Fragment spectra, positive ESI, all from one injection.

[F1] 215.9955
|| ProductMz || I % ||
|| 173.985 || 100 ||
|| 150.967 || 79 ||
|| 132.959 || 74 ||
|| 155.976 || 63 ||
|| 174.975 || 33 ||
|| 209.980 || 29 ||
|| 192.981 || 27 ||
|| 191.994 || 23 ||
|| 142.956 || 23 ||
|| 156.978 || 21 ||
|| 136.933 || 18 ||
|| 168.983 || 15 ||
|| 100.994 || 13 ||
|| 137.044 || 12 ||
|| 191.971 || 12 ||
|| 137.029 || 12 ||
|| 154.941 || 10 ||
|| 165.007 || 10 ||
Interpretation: Likely inorganic or metal-containing ion. Confidence 0.80. Elutes at 0.5 min.

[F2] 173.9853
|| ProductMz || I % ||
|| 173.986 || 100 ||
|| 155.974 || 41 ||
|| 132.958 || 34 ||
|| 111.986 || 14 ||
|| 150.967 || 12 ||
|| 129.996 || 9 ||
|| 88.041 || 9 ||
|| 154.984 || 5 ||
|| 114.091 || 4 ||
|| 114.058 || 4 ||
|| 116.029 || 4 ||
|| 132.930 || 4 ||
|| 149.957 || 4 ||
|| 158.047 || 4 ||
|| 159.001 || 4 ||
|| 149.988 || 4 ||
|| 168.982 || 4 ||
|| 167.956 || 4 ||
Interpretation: Likely inorganic or metal-containing ion. Confidence 0.80. Elutes at 0.5 min.

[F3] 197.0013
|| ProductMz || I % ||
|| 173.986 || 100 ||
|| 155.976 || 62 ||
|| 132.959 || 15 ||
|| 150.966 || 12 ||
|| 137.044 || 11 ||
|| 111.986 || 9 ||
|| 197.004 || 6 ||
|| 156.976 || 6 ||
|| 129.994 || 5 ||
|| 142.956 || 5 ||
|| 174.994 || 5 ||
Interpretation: Likely inorganic or metal-containing ion. Confidence 0.80. Elutes at 0.5 min.

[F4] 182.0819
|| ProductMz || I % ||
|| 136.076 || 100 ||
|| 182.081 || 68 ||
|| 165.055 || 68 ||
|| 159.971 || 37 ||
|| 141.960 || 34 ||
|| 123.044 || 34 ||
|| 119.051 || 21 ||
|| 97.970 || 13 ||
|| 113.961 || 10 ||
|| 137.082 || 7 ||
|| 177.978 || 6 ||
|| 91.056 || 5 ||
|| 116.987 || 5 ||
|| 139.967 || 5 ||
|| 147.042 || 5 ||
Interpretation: Likely Tyrosine, NC(Cc1ccc(O)cc1)C(=O)O (C9H11NO3, [M+H]+). Likely class: Carboxylic acids and derivatives. A better scan would help confirm this. Confidence 0.87. Elutes at 0.5 min.
Fragment ions: 182.081 precursor; 165.055 C9H9O3+; 136.076 C8H10NO+ tyrosine immonium; 123.044 C7H7O2+
Ranked candidates for C9H11NO3 [M+H]+: 0.87 Tyrosine, NC(Cc1ccc(O)cc1)C(=O)O; 0.13 other

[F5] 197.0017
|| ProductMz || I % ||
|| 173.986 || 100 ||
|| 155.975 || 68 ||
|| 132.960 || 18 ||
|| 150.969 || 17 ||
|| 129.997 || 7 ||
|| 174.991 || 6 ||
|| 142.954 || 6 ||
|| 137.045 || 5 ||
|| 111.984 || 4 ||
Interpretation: Likely inorganic or metal-containing ion. Confidence 0.80. Elutes at 0.5 min.

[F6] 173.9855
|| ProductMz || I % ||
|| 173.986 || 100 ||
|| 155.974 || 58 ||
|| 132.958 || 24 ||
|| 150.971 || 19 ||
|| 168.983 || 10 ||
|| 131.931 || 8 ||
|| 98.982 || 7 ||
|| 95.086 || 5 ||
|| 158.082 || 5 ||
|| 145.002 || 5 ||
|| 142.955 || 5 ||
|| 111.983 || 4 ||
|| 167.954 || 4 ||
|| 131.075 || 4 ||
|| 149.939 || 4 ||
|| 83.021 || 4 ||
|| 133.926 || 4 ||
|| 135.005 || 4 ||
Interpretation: Likely inorganic or metal-containing ion. Confidence 0.80. Elutes at 0.5 min.

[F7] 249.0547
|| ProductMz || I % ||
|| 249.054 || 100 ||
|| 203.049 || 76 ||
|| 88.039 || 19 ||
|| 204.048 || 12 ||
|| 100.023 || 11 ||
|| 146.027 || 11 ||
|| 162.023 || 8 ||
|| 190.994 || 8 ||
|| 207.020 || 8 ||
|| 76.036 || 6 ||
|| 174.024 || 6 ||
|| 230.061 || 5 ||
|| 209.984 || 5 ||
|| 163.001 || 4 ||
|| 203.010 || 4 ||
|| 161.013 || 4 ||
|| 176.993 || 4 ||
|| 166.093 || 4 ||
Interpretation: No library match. Ranked ion formulas (unconfirmed): C8H13N2O5S+ (score 0.31, explains 51%). Mass differences fit CH2O2 to 203.049. Elutes at 0.5 min.

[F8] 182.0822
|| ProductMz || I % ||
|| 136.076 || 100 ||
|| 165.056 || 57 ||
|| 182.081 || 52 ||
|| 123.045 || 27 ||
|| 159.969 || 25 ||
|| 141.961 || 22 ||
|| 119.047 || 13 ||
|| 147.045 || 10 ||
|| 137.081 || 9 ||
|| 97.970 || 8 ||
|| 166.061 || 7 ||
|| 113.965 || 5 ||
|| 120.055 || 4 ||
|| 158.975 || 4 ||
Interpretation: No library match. Ranked ion formulas (unconfirmed): C9H12NO3+ (score 0.88, explains 39%). Top candidate: [M+H]+ of C9H11NO3. Assuming C9H12NO3+: fragment formulas: 165.056 C9H9O3+, 147.045 C9H7O2+, 136.076 C8H10NO+. Mass differences fit NH3 to 165.056, H2O + NH3 to 147.045, CH2O2 to 136.076. Elutes at 0.6 min.

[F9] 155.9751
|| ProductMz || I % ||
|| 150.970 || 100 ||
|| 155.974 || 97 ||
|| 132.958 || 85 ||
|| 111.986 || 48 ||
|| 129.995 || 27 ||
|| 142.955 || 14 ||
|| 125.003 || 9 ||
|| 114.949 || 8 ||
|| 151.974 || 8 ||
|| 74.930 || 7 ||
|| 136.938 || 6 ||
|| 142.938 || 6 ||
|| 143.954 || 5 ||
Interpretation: Likely inorganic or metal-containing ion. Confidence 0.80. Elutes at 0.6 min.

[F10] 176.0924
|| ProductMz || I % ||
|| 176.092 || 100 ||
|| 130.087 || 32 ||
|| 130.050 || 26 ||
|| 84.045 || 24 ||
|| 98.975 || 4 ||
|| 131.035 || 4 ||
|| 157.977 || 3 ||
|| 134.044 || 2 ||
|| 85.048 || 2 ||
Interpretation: Likely Poly(gamma-ethyl L-glutamate), CCOC(=O)CCC(N)C(=O)O (C7H13NO4, [M+H]+). Likely class: Carboxylic acids and derivatives. Confidence 0.74. Elutes at 0.6 min.
Fragment ions: 176.092 precursor; 134.044 C4H8NO4+; 131.035 C5H7O4+; 130.087 C6H12NO2+; 130.050 C5H8NO3+; 84.045 C4H6NO+
Ranked candidates for C7H13NO4 [M+H]+: 0.74 Poly(gamma-ethyl L-glutamate), CCOC(=O)CCC(N)C(=O)O; 0.26 other

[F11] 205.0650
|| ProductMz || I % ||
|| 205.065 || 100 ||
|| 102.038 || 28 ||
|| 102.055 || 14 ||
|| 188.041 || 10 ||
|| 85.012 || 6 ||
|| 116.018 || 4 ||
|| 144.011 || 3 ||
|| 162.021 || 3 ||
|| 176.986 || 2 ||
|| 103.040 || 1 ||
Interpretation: C7H13N2O3S+; most likely C7H12N2O3S as [M+H]+. No structure assigned. Likely class: Carboxylic acids and derivatives. Confidence 0.85. Elutes at 0.6 min.
Fragment ions: 205.065 precursor; 162.021 C5H8NO3S+; 144.011 C5H6NO2S+; 102.055 C4H8NO2+; 102.038 C4H8NS+; 85.012 C4H5S+
Ranked candidates for C7H12N2O3S [M+H]+: 0.30 2-[(2-methyl-1,3-thiazolidine-4-carbonyl)amino]acetic acid, CC1NC(C(=O)NCC(=O)O)CS1; 0.70 other

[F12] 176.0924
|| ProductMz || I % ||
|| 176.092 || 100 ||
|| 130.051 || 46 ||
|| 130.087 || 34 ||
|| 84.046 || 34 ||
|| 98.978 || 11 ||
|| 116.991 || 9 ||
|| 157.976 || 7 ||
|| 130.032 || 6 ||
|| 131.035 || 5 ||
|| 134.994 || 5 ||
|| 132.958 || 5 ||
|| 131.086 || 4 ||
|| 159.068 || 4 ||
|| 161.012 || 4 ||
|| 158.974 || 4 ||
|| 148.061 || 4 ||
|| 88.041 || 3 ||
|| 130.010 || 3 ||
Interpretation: The ion is C7H14NO4+. A better scan would help confirm this. Elutes at 0.6 min.

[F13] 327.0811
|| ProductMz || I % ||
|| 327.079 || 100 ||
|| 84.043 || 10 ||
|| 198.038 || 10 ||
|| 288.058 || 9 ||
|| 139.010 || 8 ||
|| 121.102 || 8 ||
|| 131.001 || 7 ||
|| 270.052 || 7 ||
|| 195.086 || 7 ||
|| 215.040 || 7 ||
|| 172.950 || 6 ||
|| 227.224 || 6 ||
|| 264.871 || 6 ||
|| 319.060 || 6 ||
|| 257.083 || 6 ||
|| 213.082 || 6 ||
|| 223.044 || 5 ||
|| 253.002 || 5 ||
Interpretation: The ion is C11H16N2NaO8+. Another ion of the same compound would help confirm this. Elutes at 0.6 min.

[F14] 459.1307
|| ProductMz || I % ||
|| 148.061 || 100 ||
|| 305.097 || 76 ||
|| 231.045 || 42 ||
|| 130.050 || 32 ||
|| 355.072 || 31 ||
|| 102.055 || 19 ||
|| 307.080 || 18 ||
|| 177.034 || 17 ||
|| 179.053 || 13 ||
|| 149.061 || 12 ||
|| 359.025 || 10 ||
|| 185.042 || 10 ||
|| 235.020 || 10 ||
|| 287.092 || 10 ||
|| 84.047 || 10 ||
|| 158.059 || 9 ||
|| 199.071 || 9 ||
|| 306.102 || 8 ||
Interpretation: Likely metal adduct ion. Confidence 0.52. Elutes at 0.6 min.

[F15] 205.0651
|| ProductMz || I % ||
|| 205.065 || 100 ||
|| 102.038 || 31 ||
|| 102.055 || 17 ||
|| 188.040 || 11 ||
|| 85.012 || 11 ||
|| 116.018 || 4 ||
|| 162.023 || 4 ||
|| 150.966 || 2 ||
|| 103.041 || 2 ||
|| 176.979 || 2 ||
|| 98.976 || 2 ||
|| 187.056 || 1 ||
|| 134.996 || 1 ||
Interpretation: C7H13N2O3S+; most likely C7H12N2O3S as [M+H]+. No structure assigned. Likely class: Carboxylic acids and derivatives. Confidence 0.73. Elutes at 0.7 min.
Fragment ions: 205.065 precursor; 162.023 C5H8NO3S+; 116.018 C4H6NOS+; 102.055 C4H8NO2+; 102.038 C4H8NS+; 85.012 C4H5S+
Ranked candidates for C7H12N2O3S [M+H]+: 0.23 2-[(2-methyl-1,3-thiazolidine-4-carbonyl)amino]acetic acid, CC1NC(C(=O)NCC(=O)O)CS1; 0.04 C=CSCC(N)C(=O)NCC(=O)O (in silico); 0.73 other

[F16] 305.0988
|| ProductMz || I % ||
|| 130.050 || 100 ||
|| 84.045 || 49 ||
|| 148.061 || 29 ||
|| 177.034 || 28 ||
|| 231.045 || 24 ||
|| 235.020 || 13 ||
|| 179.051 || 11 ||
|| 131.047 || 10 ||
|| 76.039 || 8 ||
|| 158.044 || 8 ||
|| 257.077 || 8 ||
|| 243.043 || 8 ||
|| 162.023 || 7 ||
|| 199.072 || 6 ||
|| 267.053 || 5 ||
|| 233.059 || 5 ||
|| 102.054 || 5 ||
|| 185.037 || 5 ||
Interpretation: C11H17N2O8+; most likely C11H16N2O8 as [M+H]+. No structure assigned. Confidence 0.89. Elutes at 0.7 min.
Fragment ions: 257.077 C10H13N2O6+; 235.020 C6H7N2O8+; 199.072 C8H11N2O4+; 158.044 C6H8NO4+; 148.061 C5H10NO4+; 130.050 C5H8NO3+; 102.054 C4H8NO2+; 84.045 C4H6NO+; 76.039 C2H6NO2+
Ranked candidates for C11H16N2O8 [M+H]+: 0.13 spaglumic acid, CC(=O)NC(CC(=O)O)C(=O)NC(CCC(=O)O)C(=O)O; 0.08 CC(=O)NC(CC(=O)NC(CCC(=O)O)C(=O)O)C(=O)O; 0.79 other

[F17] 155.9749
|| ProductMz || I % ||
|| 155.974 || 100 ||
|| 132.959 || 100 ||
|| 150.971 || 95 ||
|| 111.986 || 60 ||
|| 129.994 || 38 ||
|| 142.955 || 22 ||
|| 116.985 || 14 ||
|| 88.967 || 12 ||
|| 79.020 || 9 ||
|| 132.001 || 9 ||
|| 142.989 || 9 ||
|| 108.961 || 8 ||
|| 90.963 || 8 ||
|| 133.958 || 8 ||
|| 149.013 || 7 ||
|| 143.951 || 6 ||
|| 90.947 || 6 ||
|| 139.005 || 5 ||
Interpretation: Likely inorganic or metal-containing ion. Confidence 0.80. Elutes at 0.7 min.

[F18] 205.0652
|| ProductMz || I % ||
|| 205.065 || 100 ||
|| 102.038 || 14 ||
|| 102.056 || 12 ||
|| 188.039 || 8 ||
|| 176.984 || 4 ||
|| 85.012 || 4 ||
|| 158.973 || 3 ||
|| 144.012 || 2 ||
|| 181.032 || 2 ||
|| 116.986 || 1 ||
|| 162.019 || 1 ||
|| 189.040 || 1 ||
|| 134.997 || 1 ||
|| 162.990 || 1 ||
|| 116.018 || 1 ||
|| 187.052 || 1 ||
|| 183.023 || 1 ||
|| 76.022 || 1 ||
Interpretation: C7H13N2O3S+; most likely C7H12N2O3S as [M+H]+. No structure assigned. Likely class: Carboxylic acids and derivatives. A better scan would help confirm this. Confidence 0.80. Elutes at 0.7 min.
Fragment ions: 205.065 precursor; 188.039 C7H10NO3S+; 187.052 C7H11N2O2S+; 144.012 C5H6NO2S+; 102.056 C4H8NO2+; 102.038 C4H8NS+; 76.022 C2H6NS+
Ranked candidates for C7H12N2O3S [M+H]+: 0.29 2-[(2-methyl-1,3-thiazolidine-4-carbonyl)amino]acetic acid, CC1NC(C(=O)NCC(=O)O)CS1; 0.71 other

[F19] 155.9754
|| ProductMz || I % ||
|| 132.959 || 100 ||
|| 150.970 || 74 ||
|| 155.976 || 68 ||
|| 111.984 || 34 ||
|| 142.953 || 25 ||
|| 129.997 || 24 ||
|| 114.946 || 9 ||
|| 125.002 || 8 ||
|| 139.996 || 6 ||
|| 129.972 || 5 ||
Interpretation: Likely inorganic or metal-containing ion. Confidence 0.80. Elutes at 0.7 min.

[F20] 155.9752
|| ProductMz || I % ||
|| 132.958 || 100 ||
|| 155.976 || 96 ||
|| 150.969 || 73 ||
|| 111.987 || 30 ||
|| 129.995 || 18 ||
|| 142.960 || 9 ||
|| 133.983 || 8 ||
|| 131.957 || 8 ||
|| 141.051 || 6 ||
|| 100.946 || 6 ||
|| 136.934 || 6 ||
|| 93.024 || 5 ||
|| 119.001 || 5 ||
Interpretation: Likely inorganic or metal-containing ion. Confidence 0.80. Elutes at 0.7 min.

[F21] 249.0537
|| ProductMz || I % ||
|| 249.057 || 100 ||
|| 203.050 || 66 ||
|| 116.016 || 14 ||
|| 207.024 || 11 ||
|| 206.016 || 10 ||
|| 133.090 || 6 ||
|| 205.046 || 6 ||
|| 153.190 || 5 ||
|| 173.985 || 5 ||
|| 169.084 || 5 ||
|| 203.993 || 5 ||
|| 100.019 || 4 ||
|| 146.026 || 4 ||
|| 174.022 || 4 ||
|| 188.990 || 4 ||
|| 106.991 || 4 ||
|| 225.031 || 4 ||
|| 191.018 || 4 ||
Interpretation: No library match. Ranked ion formulas (unconfirmed): C8H13N2O5S+ (score 0.31, explains 43%). Mass differences fit CH2O2 to 203.050. Elutes at 0.8 min.

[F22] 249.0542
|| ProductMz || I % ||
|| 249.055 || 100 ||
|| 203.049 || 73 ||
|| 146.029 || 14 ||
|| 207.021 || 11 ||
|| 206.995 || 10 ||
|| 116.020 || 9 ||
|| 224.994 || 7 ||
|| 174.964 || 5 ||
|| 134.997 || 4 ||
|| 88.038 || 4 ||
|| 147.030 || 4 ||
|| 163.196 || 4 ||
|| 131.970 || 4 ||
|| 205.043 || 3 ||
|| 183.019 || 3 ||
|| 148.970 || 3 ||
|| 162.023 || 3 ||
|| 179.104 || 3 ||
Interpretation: C8H13N2O5S+; most likely C8H12N2O5S as [M+H]+. No structure assigned. Likely class: Carboxylic acids and derivatives. A better scan would help confirm this. Confidence 0.86. Elutes at 0.8 min.
Fragment ions: 249.055 precursor; 203.049 C7H11N2O3S+; 162.023 C5H8NO3S+
Ranked candidates for C8H12N2O5S [M+H]+: 0.10 O=C(O)CNC(=O)C1CSCC(C(=O)O)N1 (in silico); 0.90 other

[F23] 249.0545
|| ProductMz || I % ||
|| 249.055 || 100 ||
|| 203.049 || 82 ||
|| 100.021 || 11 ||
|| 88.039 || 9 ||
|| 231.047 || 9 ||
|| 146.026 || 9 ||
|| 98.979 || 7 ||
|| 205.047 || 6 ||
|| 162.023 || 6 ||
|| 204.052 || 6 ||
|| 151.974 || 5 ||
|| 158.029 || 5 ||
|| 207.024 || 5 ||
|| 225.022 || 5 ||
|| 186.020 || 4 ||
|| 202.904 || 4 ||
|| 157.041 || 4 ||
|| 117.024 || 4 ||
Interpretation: Best ion formula, uncertain: C8H13N2O5S+. Confidence 0.58. Elutes at 0.9 min.
Fragment ions: 249.055 precursor; 203.049 C7H11N2O3S+; 162.023 C5H8NO3S+; 146.026 C5H8NO2S+; 100.021 C4H6NS+; 88.039 C3H6NO2+

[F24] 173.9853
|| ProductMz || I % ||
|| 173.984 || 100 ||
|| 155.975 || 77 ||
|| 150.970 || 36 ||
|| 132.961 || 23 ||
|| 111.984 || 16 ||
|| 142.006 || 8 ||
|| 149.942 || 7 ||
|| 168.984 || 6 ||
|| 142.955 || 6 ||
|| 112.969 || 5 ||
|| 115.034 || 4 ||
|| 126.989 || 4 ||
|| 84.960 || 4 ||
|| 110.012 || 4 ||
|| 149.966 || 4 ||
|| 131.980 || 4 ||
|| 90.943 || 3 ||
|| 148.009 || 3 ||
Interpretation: Likely inorganic or metal-containing ion. Confidence 0.80. Elutes at 1.0 min.

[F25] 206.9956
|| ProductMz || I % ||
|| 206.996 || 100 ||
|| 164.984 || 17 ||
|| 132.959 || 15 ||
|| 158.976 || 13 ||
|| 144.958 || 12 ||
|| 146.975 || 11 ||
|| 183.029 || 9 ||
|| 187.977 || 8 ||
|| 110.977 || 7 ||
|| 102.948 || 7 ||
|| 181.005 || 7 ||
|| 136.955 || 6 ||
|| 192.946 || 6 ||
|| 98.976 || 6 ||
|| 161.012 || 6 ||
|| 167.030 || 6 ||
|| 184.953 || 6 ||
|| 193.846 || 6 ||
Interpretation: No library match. Ranked ion formulas (unconfirmed): C6H7O6S+ (score 0.53, explains 46%). Top candidate: [M+H]+ of C6H6O6S. Assuming C6H7O6S+: assigned ions: 164.984 C4H5O5S+, 158.976 C5H3O4S+, 146.975 C4H3O4S+, 144.958 C4HO4S+, 136.955 C2HO5S+, 132.959 C3HO4S+, 98.976 H3O4S+. Mass differences fit C2H2O to 164.984, C2H4O2 to 146.975. Elutes at 1.0 min.

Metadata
Sample origin: Mus musculus
Acquired on: Bruker impact HD (Q-TOF)
Preparation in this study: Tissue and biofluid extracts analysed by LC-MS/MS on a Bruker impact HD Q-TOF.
Sample metadata: time: embryonic day 17.5
Project: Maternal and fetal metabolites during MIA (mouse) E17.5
